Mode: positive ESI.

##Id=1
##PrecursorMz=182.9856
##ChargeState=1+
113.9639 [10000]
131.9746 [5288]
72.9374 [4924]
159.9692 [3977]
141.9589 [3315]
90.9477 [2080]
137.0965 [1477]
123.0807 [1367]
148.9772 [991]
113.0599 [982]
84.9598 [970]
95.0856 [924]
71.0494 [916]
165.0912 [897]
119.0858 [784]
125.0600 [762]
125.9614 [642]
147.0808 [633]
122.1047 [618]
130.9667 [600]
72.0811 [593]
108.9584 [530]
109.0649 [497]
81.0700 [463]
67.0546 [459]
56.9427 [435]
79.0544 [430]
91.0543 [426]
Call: Likely inorganic or metal-containing ion. A better scan would help confirm this. (p = 0.78). Eluted at 135 s.

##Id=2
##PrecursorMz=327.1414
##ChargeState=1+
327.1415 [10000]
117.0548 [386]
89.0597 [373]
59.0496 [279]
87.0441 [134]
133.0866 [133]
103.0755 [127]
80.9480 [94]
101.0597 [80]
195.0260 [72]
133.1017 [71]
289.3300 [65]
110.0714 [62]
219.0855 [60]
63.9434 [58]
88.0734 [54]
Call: Best ion formula, uncertain: C14H24NaO7+. The call may need more than this one scan. (p = 0.59). Eluted at 123 s.
Annotated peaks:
- 327.1415 precursor
- 195.0260 C7H8NaO5+
- 133.1017 C10H13+
- 133.0866 C6H13O3+
- 117.0548 C5H9O3+
- 103.0755 C5H11O2+
- 101.0597 C5H9O2+
- 89.0597 C4H9O2+
- 87.0441 C4H7O2+
- 59.0496 C3H7O+

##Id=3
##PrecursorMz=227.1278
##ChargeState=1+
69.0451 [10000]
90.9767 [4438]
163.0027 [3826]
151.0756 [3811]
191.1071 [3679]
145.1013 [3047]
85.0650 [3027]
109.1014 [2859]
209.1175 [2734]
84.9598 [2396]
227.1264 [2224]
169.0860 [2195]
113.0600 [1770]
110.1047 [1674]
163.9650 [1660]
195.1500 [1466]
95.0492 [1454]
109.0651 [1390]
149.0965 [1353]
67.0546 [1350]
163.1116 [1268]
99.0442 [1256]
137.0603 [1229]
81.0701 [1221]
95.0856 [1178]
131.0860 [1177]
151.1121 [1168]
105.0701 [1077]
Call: Best ion formula, uncertain: C12H19O4+. (p = 0.63). Eluted at 134 s.
Annotated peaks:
- 227.1264 precursor
- 209.1175 C12H17O3+ (loss of H2O)
- 191.1071 C12H15O2+ (loss of 2 H2O)
- 169.0860 C9H13O3+ (loss of C3H6O)
- 163.1116 C11H15O+ (loss of CH2O2 + H2O)
- 151.1121 C10H15O+ (loss of C2H4O3)
- 151.0756 C9H11O2+ (loss of C3H8O2)
- 149.0965 C10H13O+ (loss of C2H6O3)
- 145.1013 C11H13+ (loss of CH6O4)
- 137.0603 C8H9O2+ (loss of C4H10O2)
- 131.0860 C10H11+ (loss of C2H8O4)
- 113.0600 C6H9O2+
- 109.1014 C8H13+
- 109.0651 C7H9O+
- 105.0701 C8H9+
- 99.0442 C5H7O2+
- 95.0856 C7H11+
- 95.0492 C6H7O+
- 85.0650 C5H9O+
- 81.0701 C6H9+
- 67.0546 C5H7+

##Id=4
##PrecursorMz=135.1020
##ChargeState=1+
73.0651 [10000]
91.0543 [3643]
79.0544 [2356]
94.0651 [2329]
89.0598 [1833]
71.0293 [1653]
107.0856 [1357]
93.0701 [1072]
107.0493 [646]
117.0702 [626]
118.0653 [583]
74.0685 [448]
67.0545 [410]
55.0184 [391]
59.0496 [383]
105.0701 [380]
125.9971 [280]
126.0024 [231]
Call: Mass differences fit C2H6O to 89.0598. Small ions: 89.0598 C4H9O2+, 73.0651 C4H9O+. Commonly read as 89.0598 (polyethylene glycol unit), though other structures fit. No confident formula. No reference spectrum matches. Eluted at 121 s.

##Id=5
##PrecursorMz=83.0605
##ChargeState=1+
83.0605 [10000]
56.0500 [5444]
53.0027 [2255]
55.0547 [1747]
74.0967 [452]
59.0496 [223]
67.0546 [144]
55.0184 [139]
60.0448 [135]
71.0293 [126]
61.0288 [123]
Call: C4H7N2+; most likely C4H6N2 as [M+H]+. No structure assigned. (p = 0.88). Eluted at 131 s.
Candidates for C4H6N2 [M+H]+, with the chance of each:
- Fomepizole, Cc1cn[nH]c1 42%
- 4-methylimidazole, Cc1cnc[nH]1 8%
- other 50%
Annotated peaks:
- 83.0605 precursor
- 56.0500 C3H6N+ (loss of HCN)

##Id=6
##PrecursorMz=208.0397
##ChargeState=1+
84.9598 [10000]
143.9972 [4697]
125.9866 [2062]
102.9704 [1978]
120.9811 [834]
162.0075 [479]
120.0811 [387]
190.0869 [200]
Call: Probably not a sample metabolite as such: calcium adduct ion, CaC7H10N3O2+. (p = 0.80). Eluted at 133 s.

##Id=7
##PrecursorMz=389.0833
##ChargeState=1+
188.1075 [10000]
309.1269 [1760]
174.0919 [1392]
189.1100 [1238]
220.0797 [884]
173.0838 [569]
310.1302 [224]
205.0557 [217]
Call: Mass differences fit SO3 to 309.1269. Candidate ion formulas, none certain: C15H21N2O6S2+, score 0.09. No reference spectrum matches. Eluted at 124 s.

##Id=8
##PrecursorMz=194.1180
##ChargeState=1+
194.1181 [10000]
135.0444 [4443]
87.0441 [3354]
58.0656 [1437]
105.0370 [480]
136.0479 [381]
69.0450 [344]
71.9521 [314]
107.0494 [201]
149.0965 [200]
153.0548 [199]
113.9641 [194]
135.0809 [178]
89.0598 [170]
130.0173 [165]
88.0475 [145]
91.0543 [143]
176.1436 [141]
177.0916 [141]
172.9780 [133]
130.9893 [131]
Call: C11H16NO2+; most likely C11H15NO2 as [M+H]+. No structure assigned. (p = 0.87). Eluted at 127 s.
Annotated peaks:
- 194.1181 precursor
- 149.0965 C10H13O+ (loss of CH3NO)
- 135.0809 C9H11O+ (loss of C2H5NO)
- 135.0444 C8H7O2+ (loss of C3H9N)
- 107.0494 C7H7O+ (loss of C4H9NO)
- 87.0441 C4H7O2+
- 58.0656 C3H8N+

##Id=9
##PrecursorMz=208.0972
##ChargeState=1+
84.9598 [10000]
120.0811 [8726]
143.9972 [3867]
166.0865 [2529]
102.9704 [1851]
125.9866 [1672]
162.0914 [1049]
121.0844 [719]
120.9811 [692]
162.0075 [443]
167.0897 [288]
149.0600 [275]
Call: N-acetylphenylalanine, CC(=O)NC(Cc1ccccc1)C(=O)O; C11H13NO3, [M+H]+. No standard was run. Some main peaks are unassigned, so the spectrum may be mixed. Eluted at 136 s.

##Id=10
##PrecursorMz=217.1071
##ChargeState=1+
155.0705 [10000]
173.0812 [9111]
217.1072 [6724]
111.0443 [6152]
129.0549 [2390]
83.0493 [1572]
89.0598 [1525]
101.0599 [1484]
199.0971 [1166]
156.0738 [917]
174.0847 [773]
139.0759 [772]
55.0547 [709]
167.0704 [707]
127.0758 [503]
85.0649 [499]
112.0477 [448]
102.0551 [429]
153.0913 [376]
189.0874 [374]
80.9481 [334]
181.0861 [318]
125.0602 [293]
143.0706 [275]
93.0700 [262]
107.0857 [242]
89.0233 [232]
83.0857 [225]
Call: [M+H]+ of C10H16O5; best candidate, uncertain: Lactone G (AA-DEG), O=C1CCCCC(=O)OCCOCCO1. (p = 0.62). Eluted at 137 s.
Candidates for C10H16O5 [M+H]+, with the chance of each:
- Lactone G (AA-DEG), O=C1CCCCC(=O)OCCOCCO1 62%
- other 38%
Annotated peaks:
- 217.1072 precursor
- 199.0971 C10H15O4+ (loss of H2O)
- 173.0812 C8H13O4+ (loss of C2H4O)
- 167.0704 C9H11O3+ (loss of CH6O2)
- 155.0705 C8H11O3+ (loss of C2H6O2)
- 139.0759 C8H11O2+ (loss of C2H6O3)
- 129.0549 C6H9O3+ (loss of C4H8O2)
- 127.0758 C7H11O2+ (loss of C3H6O3)
- 111.0443 C6H7O2+
- 101.0599 C5H9O2+
- 89.0598 C4H9O2+
- 85.0649 C5H9O+
- 83.0493 C5H7O+
- 55.0547 C4H7+

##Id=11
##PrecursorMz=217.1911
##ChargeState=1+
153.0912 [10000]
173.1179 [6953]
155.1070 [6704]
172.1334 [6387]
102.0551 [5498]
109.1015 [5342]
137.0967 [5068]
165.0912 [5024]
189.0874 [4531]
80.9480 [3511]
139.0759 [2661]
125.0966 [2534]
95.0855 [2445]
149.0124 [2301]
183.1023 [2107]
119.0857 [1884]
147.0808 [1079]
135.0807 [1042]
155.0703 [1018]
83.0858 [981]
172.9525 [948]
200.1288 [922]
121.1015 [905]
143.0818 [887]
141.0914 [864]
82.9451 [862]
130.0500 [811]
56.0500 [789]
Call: The ion at 109.1015 would be the monomer if this is a proton-bound dimer. Mass differences fit C2H7N to 172.1334. Small ions: 172.1334 C9H18NO2+, 109.1015 C8H13+, 102.0551 C4H8NO2+, 95.0855 C7H11+, 83.0858 C6H11+, 56.0500 C3H6N+. No confident formula. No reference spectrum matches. Eluted at 129 s.

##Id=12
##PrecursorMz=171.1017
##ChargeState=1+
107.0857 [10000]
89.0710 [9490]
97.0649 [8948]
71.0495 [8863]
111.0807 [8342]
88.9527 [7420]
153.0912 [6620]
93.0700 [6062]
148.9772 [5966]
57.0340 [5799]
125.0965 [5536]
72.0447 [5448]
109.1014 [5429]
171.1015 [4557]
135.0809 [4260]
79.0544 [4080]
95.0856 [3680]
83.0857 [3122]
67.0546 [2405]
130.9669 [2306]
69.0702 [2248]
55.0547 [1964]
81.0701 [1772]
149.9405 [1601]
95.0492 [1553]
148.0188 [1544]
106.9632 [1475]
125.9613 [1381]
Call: C9H15O3+; most likely C9H14O3 as [M+H]+. No structure assigned. (p = 0.85). Eluted at 119 s.
Annotated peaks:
- 171.1015 precursor
- 153.0912 C9H13O2+ (loss of H2O)
- 135.0809 C9H11O+ (loss of 2 H2O)
- 125.0965 C8H13O+ (loss of CH2O2)
- 111.0807 C7H11O+ (loss of C2H4O2)
- 109.1014 C8H13+ (loss of CH2O3)
- 107.0857 C8H11+ (loss of CH2O2 + H2O)
- 97.0649 C6H9O+ (loss of C3H6O2)
- 95.0856 C7H11+ (loss of C2H4O3)
- 95.0492 C6H7O+ (loss of C3H8O2)
- 93.0700 C7H9+ (loss of C2H6O3)
- 83.0857 C6H11+ (loss of C3H4O3)
- 81.0701 C6H9+ (loss of C3H6O3)
- 79.0544 C6H7+ (loss of C3H8O3)
- 71.0495 C4H7O+
- 69.0702 C5H9+
- 67.0546 C5H7+
- 57.0340 C3H5O+
- 55.0547 C4H7+

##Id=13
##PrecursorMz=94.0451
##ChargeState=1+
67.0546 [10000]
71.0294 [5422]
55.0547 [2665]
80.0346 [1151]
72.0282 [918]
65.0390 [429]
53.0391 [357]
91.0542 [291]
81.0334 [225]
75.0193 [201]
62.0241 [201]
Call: No confident formula. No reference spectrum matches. Eluted at 132 s.

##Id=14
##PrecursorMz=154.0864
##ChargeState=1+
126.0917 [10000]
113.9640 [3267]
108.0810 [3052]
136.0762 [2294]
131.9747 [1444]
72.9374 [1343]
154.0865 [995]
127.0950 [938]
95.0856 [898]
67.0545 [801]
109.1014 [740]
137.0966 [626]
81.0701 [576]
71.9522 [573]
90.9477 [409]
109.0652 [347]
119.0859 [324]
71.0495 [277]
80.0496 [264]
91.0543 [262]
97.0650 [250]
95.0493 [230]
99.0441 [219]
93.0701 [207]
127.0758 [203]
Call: [M+H-H2O]+ of C8H13NO3; best candidate, uncertain: Levetiracetam acid, CCC(C(=O)O)N1CCCC1=O. The call may need more than this one scan. (p = 0.56). Eluted at 118 s.
Candidates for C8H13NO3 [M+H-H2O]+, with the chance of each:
- Levetiracetam acid, CCC(C(=O)O)N1CCCC1=O 56%
- other 44%
Annotated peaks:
- 154.0865 precursor
- 136.0762 C8H10NO+ (loss of H2O)
- 126.0917 C7H12NO+ (loss of CO)
- 108.0810 C7H10N+ (loss of CH2O2)
- 95.0856 C7H11+ (loss of CHNO2)
- 81.0701 C6H9+ (loss of C2H3NO2)
- 67.0545 C5H7+ (loss of C3H5NO2)

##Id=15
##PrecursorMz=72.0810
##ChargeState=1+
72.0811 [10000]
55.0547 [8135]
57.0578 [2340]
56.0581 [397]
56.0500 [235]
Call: Best ion formula, uncertain: C4H10N+. (p = 0.87). Eluted at 129 s.
Annotated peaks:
- 72.0811 precursor
- 55.0547 C4H7+ (loss of NH3)

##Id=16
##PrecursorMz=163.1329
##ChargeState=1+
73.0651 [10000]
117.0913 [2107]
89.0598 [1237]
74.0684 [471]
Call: Likely Diethylene glycol diethyl ether, CCOCCOCCOCC (C8H18O3, [M+H]+). Class: Organooxygen compounds. (p = 0.79). Eluted at 137 s.
Candidates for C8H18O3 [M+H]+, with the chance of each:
- Diethylene glycol diethyl ether, CCOCCOCCOCC 79%
- other 21%
Annotated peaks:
- 117.0913 C6H13O2+ (loss of C2H6O)
- 89.0598 C4H9O2+ (piece *OCCOCC)
- 73.0651 C4H9O+ (piece *CCOCC)

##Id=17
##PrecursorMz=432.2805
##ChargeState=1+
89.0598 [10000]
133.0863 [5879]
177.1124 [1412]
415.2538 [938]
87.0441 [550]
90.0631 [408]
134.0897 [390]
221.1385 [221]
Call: Likely Nonaethylene glycol, OCCOCCOCCOCCOCCOCCOCCOCCOCCO (C18H38O10, [M+NH4]+). Class: Organooxygen compounds. (p = 0.88). Eluted at 126 s.
Candidates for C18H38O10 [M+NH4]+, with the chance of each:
- Nonaethylene glycol, OCCOCCOCCOCCOCCOCCOCCOCCOCCO 88%
- other 12%
Annotated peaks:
- 415.2538 C18H39O10+ (loss of NH3)
- 177.1124 C8H17O4+ (piece *CCOCCOCCOCCO)
- 133.0863 C6H13O3+ (piece *CCOCCOCCO)
- 89.0598 C4H9O2+ (piece *CCOCCO)
- 87.0441 C4H7O2+

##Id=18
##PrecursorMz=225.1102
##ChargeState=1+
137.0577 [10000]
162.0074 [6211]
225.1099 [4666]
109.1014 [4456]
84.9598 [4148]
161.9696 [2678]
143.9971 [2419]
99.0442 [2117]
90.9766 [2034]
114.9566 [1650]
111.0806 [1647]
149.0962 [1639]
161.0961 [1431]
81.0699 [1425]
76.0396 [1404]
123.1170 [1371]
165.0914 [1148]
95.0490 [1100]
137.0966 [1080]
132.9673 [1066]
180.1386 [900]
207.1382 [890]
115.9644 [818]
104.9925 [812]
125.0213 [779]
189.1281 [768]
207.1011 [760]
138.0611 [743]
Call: Best ion formula, uncertain: C10H18NaO4+. The call may need more than this one scan. (p = 0.72). Eluted at 137 s.
Annotated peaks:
- 225.1099 precursor
- 165.0914 C10H13O2+ (loss of H5NaO2)
- 149.0962 C10H13O+ (loss of H5NaO3)
- 137.0966 C9H13O+ (loss of CH5NaO3)
- 137.0577 C6H10NaO2+ (loss of C4H8O2)
- 125.0213 C4H6NaO3+
- 123.1170 C9H15+
- 111.0806 C7H11O+
- 109.1014 C8H13+
- 99.0442 C5H7O2+
- 95.0490 C6H7O+
- 81.0699 C6H9+

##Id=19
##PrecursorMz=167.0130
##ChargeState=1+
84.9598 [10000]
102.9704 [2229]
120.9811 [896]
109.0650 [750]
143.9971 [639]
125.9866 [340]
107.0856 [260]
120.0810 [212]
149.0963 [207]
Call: Likely inorganic or metal-containing ion. (p = 0.80). Eluted at 137 s.

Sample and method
Sample origin: Mus musculus
Acquired on: Q Exactive
Time: 10 weeks
Material: blood plasma
Project: 2018 Mouse intermittent hypoxia (IH) - Blood plasma
MassIVE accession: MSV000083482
